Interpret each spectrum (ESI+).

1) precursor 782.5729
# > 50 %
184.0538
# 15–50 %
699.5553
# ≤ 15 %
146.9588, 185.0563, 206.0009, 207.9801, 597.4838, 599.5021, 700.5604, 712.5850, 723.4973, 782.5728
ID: Best ion formula, uncertain: C44H81NO8P+. This ion alone may not settle the call. Observed at 6.6 min.

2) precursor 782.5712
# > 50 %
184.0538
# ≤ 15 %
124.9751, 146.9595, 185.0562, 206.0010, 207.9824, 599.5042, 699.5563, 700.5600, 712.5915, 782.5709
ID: Best ion formula, uncertain: C44H81NO8P+. This ion alone may not settle the call. Observed at 6.7 min.

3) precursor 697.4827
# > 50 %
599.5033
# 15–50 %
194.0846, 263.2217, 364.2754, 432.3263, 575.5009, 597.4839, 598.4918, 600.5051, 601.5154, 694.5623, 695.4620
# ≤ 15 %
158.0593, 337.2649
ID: Ion C39H70O8P+, likely [M+H]+ of C39H69O8P; structure open. Class: Glycerophospholipids. (p = 0.89). Observed at 6.8 min.
Annotated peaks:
  263.2217: C14H31O4+
  575.5009: C37H67O4+
  599.5033: C39H67O4+ loss of H3PO4

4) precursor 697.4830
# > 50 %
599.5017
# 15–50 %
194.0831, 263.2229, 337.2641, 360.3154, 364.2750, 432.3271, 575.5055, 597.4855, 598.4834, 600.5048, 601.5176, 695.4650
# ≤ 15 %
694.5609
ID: Ion C39H70O8P+, likely [M+H]+ of C39H69O8P; structure open. (p = 0.88). Observed at 6.8 min.
Annotated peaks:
  263.2229: C14H31O4+
  575.5055: C37H67O4+
  597.4855: C39H65O4+ loss of H5O4P
  599.5017: C39H67O4+ loss of H3PO4
  601.5176: C39H69O4+ loss of HO4P

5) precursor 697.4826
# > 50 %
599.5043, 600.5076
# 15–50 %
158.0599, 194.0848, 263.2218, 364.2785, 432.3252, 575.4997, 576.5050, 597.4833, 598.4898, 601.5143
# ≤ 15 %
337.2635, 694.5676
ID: Ion C39H70O8P+, likely [M+H]+ of C39H69O8P; structure open. Observed at 6.9 min.

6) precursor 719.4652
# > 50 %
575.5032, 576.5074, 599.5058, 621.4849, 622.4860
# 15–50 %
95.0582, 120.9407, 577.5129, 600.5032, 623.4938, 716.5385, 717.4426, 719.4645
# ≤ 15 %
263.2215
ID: Composition C39H69NaO8P+; not identified further. A better scan would help confirm this. Observed at 6.9 min.

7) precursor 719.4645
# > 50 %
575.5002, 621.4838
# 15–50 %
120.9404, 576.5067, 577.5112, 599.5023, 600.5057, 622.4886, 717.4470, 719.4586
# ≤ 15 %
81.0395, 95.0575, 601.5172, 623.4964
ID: Best ion formula, uncertain: C39H69NaO8P+. A better scan would help confirm this. Observed at 6.9 min.

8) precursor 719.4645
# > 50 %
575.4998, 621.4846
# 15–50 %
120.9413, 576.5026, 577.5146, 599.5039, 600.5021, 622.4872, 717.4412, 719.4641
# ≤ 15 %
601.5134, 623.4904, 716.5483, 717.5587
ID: Best ion formula, uncertain: C39H69NaO8P+. A better scan would help confirm this. Observed at 7.0 min.

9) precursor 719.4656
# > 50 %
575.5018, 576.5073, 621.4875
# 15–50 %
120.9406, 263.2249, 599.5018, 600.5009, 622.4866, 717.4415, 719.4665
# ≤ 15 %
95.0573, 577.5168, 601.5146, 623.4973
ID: Best ion formula, uncertain: C39H69NaO8P+. A better scan would help confirm this. Observed at 7.0 min.

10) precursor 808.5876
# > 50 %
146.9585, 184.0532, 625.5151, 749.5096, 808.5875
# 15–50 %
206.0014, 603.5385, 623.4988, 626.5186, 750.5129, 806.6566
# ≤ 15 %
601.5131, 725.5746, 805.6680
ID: Mass differences fit C3H9N to 749.5096. Observed at 7.1 min.

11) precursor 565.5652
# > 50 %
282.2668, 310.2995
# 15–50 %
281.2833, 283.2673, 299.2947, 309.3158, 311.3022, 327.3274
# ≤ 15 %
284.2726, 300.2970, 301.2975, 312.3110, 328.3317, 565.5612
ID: Tentative formulas, best first: C36H73N2O2+, score 0.11. Observed at 7.3 min.

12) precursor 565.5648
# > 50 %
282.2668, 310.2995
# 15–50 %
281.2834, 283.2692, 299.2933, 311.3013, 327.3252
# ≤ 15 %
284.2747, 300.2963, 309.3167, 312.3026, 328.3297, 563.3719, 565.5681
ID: Tentative formulas, best first: C36H73N2O2+, score 0.14. Observed at 7.3 min.

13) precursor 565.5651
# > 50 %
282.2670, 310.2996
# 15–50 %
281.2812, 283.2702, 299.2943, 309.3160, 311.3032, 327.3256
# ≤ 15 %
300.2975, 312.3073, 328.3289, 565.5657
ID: Tentative formulas, best first: C36H73N2O2+, score 0.15. Observed at 7.4 min.

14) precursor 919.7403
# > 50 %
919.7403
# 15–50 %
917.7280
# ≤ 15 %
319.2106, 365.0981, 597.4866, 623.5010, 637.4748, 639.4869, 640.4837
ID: Best ion formula, uncertain: C57H100NaO7+. A better scan would help confirm this. Observed at 7.7 min.

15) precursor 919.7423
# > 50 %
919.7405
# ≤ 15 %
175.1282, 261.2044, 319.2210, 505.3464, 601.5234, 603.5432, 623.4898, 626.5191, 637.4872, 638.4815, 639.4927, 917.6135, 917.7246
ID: Best ion formula, uncertain: C57H100NaO7+. Observed at 7.8 min.

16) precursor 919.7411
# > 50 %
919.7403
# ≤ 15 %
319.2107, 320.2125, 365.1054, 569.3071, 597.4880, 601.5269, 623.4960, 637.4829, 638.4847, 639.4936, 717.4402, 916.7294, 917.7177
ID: Best ion formula, uncertain: C57H100NaO7+. A better scan would help confirm this. Observed at 7.8 min.

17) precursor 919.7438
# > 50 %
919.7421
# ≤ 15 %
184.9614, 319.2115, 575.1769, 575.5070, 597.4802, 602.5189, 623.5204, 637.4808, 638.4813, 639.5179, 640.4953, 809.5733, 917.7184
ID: Best ion formula, uncertain: C57H100NaO7+. A better scan would help confirm this. Observed at 7.8 min.

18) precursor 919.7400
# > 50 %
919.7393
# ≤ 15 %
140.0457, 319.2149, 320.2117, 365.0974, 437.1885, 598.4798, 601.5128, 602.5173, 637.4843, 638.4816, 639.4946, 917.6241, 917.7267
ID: Best ion formula, uncertain: C57H100NaO7+. A better scan would help confirm this. Observed at 7.9 min.

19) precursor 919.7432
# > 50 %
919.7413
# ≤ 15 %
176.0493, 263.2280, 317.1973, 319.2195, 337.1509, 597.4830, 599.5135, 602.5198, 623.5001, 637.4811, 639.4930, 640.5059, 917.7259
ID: Best ion formula, uncertain: C57H100NaO7+. Observed at 8.4 min.

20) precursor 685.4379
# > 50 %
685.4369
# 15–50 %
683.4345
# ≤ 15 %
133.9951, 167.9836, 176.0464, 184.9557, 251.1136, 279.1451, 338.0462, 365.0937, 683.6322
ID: Best ion formula, uncertain: C42H63NaO4P+. This ion alone may not settle the call. Observed at 8.4 min.

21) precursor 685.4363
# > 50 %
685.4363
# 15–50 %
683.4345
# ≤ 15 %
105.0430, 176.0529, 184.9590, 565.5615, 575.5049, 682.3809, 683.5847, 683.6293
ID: Best ion formula, uncertain: C42H63NaO4P+. This ion alone may not settle the call. Observed at 8.4 min.

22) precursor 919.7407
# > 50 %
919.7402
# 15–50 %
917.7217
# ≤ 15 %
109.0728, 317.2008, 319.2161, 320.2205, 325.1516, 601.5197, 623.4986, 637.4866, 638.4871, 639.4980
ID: Best ion formula, uncertain: C57H100NaO7+. A better scan would help confirm this. Observed at 8.4 min.

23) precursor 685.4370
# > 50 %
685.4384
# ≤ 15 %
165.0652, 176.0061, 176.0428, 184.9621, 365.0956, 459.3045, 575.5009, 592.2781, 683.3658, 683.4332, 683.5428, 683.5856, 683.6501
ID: Best ion formula, uncertain: C42H63NaO4P+. This ion alone may not settle the call. Observed at 8.4 min.

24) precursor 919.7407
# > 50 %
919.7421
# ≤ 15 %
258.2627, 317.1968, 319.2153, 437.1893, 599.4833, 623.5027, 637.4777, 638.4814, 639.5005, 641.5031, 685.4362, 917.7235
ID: Best ion formula, uncertain: C57H100NaO7+. A better scan would help confirm this. Observed at 8.4 min.

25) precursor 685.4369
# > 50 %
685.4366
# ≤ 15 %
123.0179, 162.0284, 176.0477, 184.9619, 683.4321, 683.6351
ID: Composition C42H63NaO4P+; not identified further. This ion alone may not settle the call. Observed at 8.4 min.

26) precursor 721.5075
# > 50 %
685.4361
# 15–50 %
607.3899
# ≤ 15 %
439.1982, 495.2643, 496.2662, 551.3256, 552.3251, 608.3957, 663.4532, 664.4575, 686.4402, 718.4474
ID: Best ion formula, uncertain: C44H70N2O4P+. This ion alone may not settle the call. Some main peaks are unassigned, so the spectrum may be mixed. Observed at 8.5 min.

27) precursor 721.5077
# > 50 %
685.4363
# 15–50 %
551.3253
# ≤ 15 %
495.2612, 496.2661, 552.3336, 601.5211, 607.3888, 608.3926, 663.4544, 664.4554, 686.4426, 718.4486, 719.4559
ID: Best ion formula, uncertain: C44H70N2O4P+. This ion alone may not settle the call. Some main peaks are unassigned, so the spectrum may be mixed. Observed at 8.5 min.

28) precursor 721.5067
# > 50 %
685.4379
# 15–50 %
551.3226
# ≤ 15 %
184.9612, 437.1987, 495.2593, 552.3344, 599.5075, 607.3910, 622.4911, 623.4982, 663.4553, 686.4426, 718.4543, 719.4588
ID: Best ion formula, uncertain: C44H70N2O4P+. This ion alone may not settle the call. Some main peaks are unassigned, so the spectrum may be mixed. Observed at 8.6 min.

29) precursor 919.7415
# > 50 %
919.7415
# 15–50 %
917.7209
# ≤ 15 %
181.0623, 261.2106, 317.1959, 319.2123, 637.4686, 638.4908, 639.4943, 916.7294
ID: Best ion formula, uncertain: C57H100NaO7+. A better scan would help confirm this. Observed at 8.6 min.

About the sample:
Organism or sample type: Laccaria laccata
MS platform: impact HD
This injection: material: mushroom fruiting body tissue; extract: methanol; setting: wild collected, mushroom festival, rural
Study: Mount Pisgah Mushrooms 2019 Samples
